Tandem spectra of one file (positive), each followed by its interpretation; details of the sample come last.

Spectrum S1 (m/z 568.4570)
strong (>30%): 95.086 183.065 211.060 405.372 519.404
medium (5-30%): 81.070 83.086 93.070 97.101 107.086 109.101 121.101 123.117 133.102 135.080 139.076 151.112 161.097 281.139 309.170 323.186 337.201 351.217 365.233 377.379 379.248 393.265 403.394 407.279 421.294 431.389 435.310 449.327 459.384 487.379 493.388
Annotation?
Tentative composition C33H62NO6+. Estimated probability 0.60. Elutes at 655 s.
Peak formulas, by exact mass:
  81.070: C6H9+
  83.086: C6H11+
  93.070: C7H9+
  95.086: C7H11+
  97.101: C7H13+
  107.086: C8H11+
  109.101: C8H13+
  121.101: C9H13+
  123.117: C9H15+
  133.102: C10H13+
  135.080: C9H11O+
  139.076: C8H11O2+
  151.112: C10H15O+
  161.097: C11H13O+
  183.065: C9H11O4+
  211.060: C10H11O5+
  281.139: C15H21O5+
  309.170: C17H25O5+
  377.379: C26H49O+
  403.394: C28H51O+
  405.372: C27H49O2+
  431.389: C29H51O2+
  459.384: C30H51O3+
  487.379: C31H51O4+
  493.388: C30H53O5+
  519.404: C32H55O5+

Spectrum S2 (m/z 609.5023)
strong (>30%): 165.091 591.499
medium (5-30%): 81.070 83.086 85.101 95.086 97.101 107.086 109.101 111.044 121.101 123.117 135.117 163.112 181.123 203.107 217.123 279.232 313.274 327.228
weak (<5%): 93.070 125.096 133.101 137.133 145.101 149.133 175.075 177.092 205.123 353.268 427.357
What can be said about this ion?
Fragments with one fitting formula: 163.112 C11H15O+, 135.117 C10H15+, 123.117 C9H15+, 121.101 C9H13+, 111.044 C6H7O2+, 109.101 C8H13+, 107.086 C8H11+, 97.101 C7H13+, 95.086 C7H11+, 85.101 C6H13+, 83.086 C6H11+, 81.070 C6H9+. Elutes at 655 s.

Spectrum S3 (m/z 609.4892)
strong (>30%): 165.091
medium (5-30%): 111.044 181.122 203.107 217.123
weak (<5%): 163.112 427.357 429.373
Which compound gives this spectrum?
Tentative composition C40H65O4+. Estimated probability 0.81. Elutes at 657 s.
Peak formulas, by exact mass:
  111.044: C6H7O2+
  163.112: C11H15O+
  165.091: C10H13O2+
  181.122: C11H17O2+
  203.107: C13H15O2+
  217.123: C14H17O2+
  429.373: C29H49O2+

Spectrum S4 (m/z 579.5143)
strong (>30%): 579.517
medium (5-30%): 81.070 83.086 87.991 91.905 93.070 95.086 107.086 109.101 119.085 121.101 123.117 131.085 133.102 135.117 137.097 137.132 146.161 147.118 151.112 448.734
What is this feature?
Tentative composition C40H67O2+. Estimated probability 0.61. Elutes at 657 s.
Possible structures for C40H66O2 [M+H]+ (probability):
  CC(=CCO)CCC=C(C)CCC=C(C)CCC=C(C)CCC=C(C)CCC=C(C)CCC=C(C)CCC1OC1(C)C: 11%
  other: 89%
Peak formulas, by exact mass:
  81.070: C6H9+
  83.086: C6H11+
  93.070: C7H9+
  95.086: C7H11+
  107.086: C8H11+
  109.101: C8H13+
  119.085: C9H11+
  121.101: C9H13+
  123.117: C9H15+
  131.085: C10H11+
  133.102: C10H13+
  135.117: C10H15+
  137.097: C9H13O+
  137.132: C10H17+
  151.112: C10H15O+
  579.517: C40H67O2+ (precursor)

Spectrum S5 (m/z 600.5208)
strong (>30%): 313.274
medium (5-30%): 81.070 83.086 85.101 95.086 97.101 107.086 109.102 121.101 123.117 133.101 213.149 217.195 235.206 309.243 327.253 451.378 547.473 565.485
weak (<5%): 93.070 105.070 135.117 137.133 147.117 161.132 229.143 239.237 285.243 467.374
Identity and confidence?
Tentative composition C35H70NO6+. Elutes at 658 s.
Peak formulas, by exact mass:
  81.070: C6H9+
  83.086: C6H11+
  85.101: C6H13+
  93.070: C7H9+
  95.086: C7H11+
  97.101: C7H13+
  107.086: C8H11+
  109.102: C8H13+
  121.101: C9H13+
  123.117: C9H15+
  133.101: C10H13+
  135.117: C10H15+
  147.117: C11H15+
  213.149: C12H21O3+
  217.195: C16H25+
  229.143: C12H21O4+
  235.206: C16H27O+
  309.243: C19H33O3+
  313.274: C19H37O3+
  327.253: C19H35O4+
  547.473: C35H63O4+
  565.485: C35H65O5+

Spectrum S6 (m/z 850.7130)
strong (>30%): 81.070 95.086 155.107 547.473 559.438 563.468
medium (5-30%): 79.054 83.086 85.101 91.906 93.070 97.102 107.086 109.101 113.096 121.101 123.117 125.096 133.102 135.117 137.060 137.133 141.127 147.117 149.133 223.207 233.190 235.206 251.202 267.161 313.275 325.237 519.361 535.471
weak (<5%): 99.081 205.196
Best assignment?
Tentative composition C51H96NO8+. Elutes at 658 s.
Peak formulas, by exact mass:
  79.054: C6H7+
  81.070: C6H9+
  83.086: C6H11+
  85.101: C6H13+
  93.070: C7H9+
  95.086: C7H11+
  97.102: C7H13+
  99.081: C6H11O+
  107.086: C8H11+
  109.101: C8H13+
  113.096: C7H13O+
  121.101: C9H13+
  123.117: C9H15+
  125.096: C8H13O+
  133.102: C10H13+
  135.117: C10H15+
  137.060: C8H9O2+
  137.133: C10H17+
  141.127: C9H17O+
  147.117: C11H15+
  149.133: C11H17+
  155.107: C9H15O2+
  205.196: C15H25+
  223.207: C15H27O+
  233.190: C16H25O+
  235.206: C16H27O+
  313.275: C19H37O3+
  325.237: C19H33O4+
  535.471: C34H63O4+
  547.473: C35H63O4+
  563.468: C35H63O5+

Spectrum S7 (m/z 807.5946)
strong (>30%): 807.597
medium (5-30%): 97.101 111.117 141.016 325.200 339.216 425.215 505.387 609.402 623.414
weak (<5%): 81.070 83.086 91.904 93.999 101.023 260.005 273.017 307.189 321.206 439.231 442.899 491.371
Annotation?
Fragments with one fitting formula: 111.117 C8H15+, 101.023 C4H5O3+, 97.101 C7H13+, 83.086 C6H11+, 81.070 C6H9+. Elutes at 658 s.

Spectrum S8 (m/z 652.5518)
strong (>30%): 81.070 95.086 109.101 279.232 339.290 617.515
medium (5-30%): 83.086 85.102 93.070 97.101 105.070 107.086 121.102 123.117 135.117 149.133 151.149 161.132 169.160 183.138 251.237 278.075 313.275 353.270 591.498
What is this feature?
Tentative composition C39H74NO6+. Elutes at 660 s.
Peak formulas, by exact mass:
  81.070: C6H9+
  83.086: C6H11+
  85.102: C6H13+
  93.070: C7H9+
  95.086: C7H11+
  97.101: C7H13+
  105.070: C8H9+
  107.086: C8H11+
  109.101: C8H13+
  121.102: C9H13+
  123.117: C9H15+
  135.117: C10H15+
  149.133: C11H17+
  151.149: C11H19+
  161.132: C12H17+
  169.160: C11H21O+
  183.138: C11H19O2+
  251.237: C17H31O+
  279.232: C18H31O2+
  339.290: C21H39O3+
  353.270: C21H37O4+
  591.498: C37H67O5+
  617.515: C39H69O5+

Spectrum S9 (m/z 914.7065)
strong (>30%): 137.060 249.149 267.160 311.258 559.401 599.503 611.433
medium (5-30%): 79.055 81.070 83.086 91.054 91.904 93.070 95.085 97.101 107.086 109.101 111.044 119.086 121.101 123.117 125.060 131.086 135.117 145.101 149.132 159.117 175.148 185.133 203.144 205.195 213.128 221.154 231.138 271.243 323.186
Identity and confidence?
Tentative composition C53H97NNaO9+. Another ion of the same compound would help confirm this. Estimated probability 0.87. Elutes at 662 s.
Peak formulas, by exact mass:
  79.055: C6H7+
  81.070: C6H9+
  83.086: C6H11+
  91.054: C7H7+
  93.070: C7H9+
  95.085: C7H11+
  97.101: C7H13+
  107.086: C8H11+
  109.101: C8H13+
  111.044: C6H7O2+
  119.086: C9H11+
  121.101: C9H13+
  123.117: C9H15+
  125.060: C7H9O2+
  131.086: C10H11+
  135.117: C10H15+
  137.060: C8H9O2+
  145.101: C11H13+
  149.132: C11H17+
  159.117: C12H15+
  175.148: C13H19+
  185.133: C14H17+
  203.144: C14H19O+
  205.195: C15H25+
  213.128: C15H17O+
  221.154: C14H21O2+
  231.138: C15H19O2+
  249.149: C15H21O3+
  267.160: C15H23O4+
  271.243: C20H31+
  311.258: C19H35O3+
  323.186: C18H27O5+
  559.401: C34H55O6+

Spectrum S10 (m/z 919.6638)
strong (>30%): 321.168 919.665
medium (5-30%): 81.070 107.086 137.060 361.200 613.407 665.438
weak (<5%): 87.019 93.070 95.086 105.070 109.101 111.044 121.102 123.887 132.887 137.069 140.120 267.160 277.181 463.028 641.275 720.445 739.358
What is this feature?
Fragments with one fitting formula: 137.060 C8H9O2+, 109.101 C8H13+, 107.086 C8H11+, 95.086 C7H11+, 81.070 C6H9+. Elutes at 664 s.

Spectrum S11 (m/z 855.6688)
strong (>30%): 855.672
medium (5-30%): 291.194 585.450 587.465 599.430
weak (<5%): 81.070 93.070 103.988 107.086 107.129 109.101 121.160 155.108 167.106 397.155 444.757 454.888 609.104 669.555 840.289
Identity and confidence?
Fragments with one fitting formula: 109.101 C8H13+, 107.086 C8H11+, 93.070 C7H9+, 81.070 C6H9+. Elutes at 665 s.

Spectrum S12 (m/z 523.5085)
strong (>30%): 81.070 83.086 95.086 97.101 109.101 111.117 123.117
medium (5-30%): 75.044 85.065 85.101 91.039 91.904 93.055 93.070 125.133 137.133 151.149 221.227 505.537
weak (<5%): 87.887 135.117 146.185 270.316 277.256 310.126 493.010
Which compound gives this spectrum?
Tentative composition C34H67O3+. Estimated probability 0.77. Elutes at 667 s.
Peak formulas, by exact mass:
  75.044: C3H7O2+
  81.070: C6H9+
  83.086: C6H11+
  85.065: C5H9O+
  85.101: C6H13+
  91.039: C3H7O3+
  93.055: C3H9O3+
  93.070: C7H9+
  95.086: C7H11+
  97.101: C7H13+
  109.101: C8H13+
  111.117: C8H15+
  123.117: C9H15+
  125.133: C9H17+
  135.117: C10H15+
  137.133: C10H17+
  221.227: C16H29+

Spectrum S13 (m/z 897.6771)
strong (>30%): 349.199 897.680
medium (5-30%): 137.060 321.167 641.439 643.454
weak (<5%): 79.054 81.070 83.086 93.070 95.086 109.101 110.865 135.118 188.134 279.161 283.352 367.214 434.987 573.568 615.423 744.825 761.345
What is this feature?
Tentative composition C62H89O4+. Another ion of the same compound would help confirm this. Elutes at 670 s.

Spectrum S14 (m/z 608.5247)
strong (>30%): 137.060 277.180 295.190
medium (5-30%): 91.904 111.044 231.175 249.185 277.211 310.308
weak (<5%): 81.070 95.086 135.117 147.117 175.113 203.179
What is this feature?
Tentative composition C37H70NO5+. Another ion of the same compound would help confirm this. Estimated probability 0.86. Elutes at 670 s.
Peak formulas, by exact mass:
  95.086: C7H11+
  111.044: C6H7O2+
  137.060: C8H9O2+
  231.175: C16H23O+
  249.185: C16H25O2+
  277.180: C17H25O3+
  295.190: C17H27O4+

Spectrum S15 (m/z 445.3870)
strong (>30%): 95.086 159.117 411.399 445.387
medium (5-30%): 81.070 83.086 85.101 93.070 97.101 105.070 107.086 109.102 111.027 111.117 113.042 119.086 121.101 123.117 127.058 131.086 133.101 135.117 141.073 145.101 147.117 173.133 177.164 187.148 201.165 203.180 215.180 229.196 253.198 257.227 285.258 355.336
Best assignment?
Tentative composition C30H53S+. Estimated probability 0.58. Elutes at 671 s.
Possible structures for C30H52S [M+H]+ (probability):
  CC(C)CCCC(C)C1CCC2C3CC=C4CC(SC(C)C)CCC4(C)C3CCC12C: 33%
  CCCSC1CCC2(C)C(=CCC3C2CCC2(C)C(C(C)CCCC(C)C)CCC32)C1: 11%
  CC(C)CCCC(C)C1CCC2(C)C1(C)CCC1(C)C3(C)CCC(S)CC3=CCC12C: 7%
  other: 49%
Peak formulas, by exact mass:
  81.070: C6H9+
  83.086: C6H11+
  85.101: C6H13+
  93.070: C7H9+
  95.086: C7H11+
  97.101: C7H13+
  105.070: C8H9+
  107.086: C8H11+
  109.102: C8H13+
  111.027: C6H7S+
  111.117: C8H15+
  113.042: C6H9S+
  119.086: C9H11+
  121.101: C9H13+
  123.117: C9H15+
  127.058: C7H11S+
  131.086: C10H11+
  133.101: C10H13+
  135.117: C10H15+
  141.073: C8H13S+
  145.101: C11H13+
  147.117: C11H15+
  159.117: C12H15+
  173.133: C13H17+
  177.164: C13H21+
  187.148: C14H19+
  201.165: C15H21+
  203.180: C15H23+
  215.180: C16H23+
  229.196: C17H25+
  253.198: C16H29S+
  257.227: C19H29+
  285.258: C21H33+
  355.336: C26H43+
  411.399: C30H51+
  445.387: C30H53S+ (precursor)

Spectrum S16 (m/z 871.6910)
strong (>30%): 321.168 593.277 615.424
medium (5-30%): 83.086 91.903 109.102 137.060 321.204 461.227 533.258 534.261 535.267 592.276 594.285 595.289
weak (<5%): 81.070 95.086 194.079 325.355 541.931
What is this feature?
Fragments with one fitting formula: 109.102 C8H13+, 83.086 C6H11+. Elutes at 674 s.

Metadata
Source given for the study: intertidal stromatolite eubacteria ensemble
Instrument: Q Exactive
Preparation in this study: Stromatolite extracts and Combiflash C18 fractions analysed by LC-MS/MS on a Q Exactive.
Setting: intertidal pool
Title: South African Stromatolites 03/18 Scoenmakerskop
